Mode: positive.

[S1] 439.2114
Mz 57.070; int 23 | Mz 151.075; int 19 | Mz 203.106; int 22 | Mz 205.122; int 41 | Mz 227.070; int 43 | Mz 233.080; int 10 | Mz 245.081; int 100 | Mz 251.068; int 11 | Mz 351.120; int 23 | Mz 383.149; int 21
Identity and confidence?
Best ion formula, uncertain: C26H31O6+. Estimated probability 0.76. Elutes at 14.0 min.
Peaks:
383.149 C22H23O6+
245.081 C14H13O4+
233.080 C13H13O4+
227.070 C14H11O3+
205.122 C13H17O2+
203.106 C13H15O2+
151.075 C9H11O2+
57.070 C4H9+

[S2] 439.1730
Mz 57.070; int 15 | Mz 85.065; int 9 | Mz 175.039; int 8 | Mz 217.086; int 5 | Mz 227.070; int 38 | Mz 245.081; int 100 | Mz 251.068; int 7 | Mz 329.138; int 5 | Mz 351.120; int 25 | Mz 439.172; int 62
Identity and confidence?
Tentatively CC(C)CC(=O)OC1C(OC(=O)C(C)C)c2c(ccc3ccc(=O)oc23)OC1(C)C (C23H28O7, [M+Na]+). Estimated probability 0.59. Elutes at 14.0 min.
Ranked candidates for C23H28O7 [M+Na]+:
CC(C)CC(=O)OC1C(OC(=O)C(C)C)c2c(ccc3ccc(=O)oc23)OC1(C)C, p=59%
CC(C)CC(=O)OC1c2c(ccc3ccc(=O)oc23)OC(C)(C)C1OC(=O)C(C)C, p=9%
CCC(C)C(=O)OC1c2c(ccc3ccc(=O)oc23)OC(C)(C)C1OC(=O)C(C)C, p=8%
other, p=24%
Peaks:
439.172 C23H28NaO7+ precursor
351.120 C19H20NaO5+
329.138 C19H21O5+
251.068 C14H12NaO3+
245.081 C14H13O4+
227.070 C14H11O3+
217.086 C13H13O3+
175.039 C10H7O3+
85.065 C5H9O+
57.070 C4H9+

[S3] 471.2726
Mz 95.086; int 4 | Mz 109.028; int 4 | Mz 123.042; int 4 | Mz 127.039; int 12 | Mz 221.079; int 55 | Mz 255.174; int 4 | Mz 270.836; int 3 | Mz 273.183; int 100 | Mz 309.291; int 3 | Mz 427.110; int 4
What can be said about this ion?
Best ion formula, uncertain: C26H40NaO6+. Estimated probability 0.78. Elutes at 14.1 min.
Peaks:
273.183 C16H26NaO2+
221.079 C10H14NaO4+
127.039 C6H7O3+
123.042 C5H8NaO2+
109.028 C6H5O2+

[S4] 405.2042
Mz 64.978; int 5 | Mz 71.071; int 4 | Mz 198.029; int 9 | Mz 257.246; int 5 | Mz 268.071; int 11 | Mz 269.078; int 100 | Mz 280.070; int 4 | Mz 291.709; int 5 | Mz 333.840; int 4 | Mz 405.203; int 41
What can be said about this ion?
Best ion formula, uncertain: C24H30NaO4+. Estimated probability 0.66. Elutes at 14.2 min.
Peaks:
405.203 C24H30NaO4+ precursor
269.078 C14H14NaO4+
268.071 C14H13NaO4+•

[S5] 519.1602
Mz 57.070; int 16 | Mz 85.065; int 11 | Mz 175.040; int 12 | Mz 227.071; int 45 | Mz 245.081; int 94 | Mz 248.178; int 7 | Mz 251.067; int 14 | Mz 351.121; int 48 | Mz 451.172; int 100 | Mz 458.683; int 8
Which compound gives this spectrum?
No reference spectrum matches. Formula: undetermined. Small ions: 85.065 C5H9O+, 57.070 C4H9+. Elutes at 14.2 min.

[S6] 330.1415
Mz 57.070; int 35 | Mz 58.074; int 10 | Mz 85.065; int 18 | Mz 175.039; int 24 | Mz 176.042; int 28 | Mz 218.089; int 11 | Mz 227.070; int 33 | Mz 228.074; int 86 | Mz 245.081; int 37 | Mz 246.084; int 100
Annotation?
Reads as calcium adduct ion (CaC14H28NO3S+). Estimated probability 0.54. Elutes at 14.2 min.

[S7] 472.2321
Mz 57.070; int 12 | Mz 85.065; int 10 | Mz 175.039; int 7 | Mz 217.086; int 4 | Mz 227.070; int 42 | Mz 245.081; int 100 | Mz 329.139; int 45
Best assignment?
Best ion formula, uncertain: C26H34NO7+. Estimated probability 0.77. Elutes at 14.2 min.
Peaks:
329.139 C19H21O5+
245.081 C14H13O4+
227.070 C14H11O3+
175.039 C10H7O3+
85.065 C5H9O+
57.070 C4H9+

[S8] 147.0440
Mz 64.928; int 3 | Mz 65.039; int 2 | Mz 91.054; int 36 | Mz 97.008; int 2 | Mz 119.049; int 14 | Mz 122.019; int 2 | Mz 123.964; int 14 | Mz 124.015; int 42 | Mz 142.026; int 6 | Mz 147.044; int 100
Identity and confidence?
The ion is C9H7O2+. Elutes at 14.3 min.

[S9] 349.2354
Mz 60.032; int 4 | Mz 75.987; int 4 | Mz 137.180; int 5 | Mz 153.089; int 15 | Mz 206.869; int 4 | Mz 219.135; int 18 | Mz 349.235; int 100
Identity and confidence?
Best ion formula, uncertain: C19H34NaO4+. Estimated probability 0.66. Elutes at 14.6 min.
Ranked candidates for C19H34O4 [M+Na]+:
CCC(C)(C)CC(=O)OC1CCC(OC(=O)CC(C)(C)C)CC1, p=11%
other, p=89%
Peaks:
349.235 C19H34NaO4+ precursor
219.135 C12H20NaO2+
153.089 C7H14NaO2+

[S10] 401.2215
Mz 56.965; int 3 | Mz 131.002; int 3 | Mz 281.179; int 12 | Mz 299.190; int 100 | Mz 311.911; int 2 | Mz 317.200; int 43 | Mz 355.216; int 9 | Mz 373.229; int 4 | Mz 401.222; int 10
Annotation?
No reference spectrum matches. Candidate ion formulas, none certain: C18H33N4O4S+ (83% of fragment height). If right, neutral C18H32N4O4S, [M+H]+. Assuming C18H33N4O4S+: fragment formulas: 355.216 C17H31N4O2S+, 317.200 C14H29N4O2S+, 299.190 C14H27N4OS+. Elutes at 15.2 min.

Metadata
MS platform: Q Exactive
Study design: A library of natural product samples arranged in multi-well plates was profiled by LC-MS/MS in positive mode on a Q Exactive for GNPS spectral library building. No treatment comparison is designed.
Preparation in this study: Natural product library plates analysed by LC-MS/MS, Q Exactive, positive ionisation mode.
Method: Q Exactive, positive mode
Material: natural product library plate
Title: NIH NPAC ACONN Natural Products - Q-Exactive - Positive
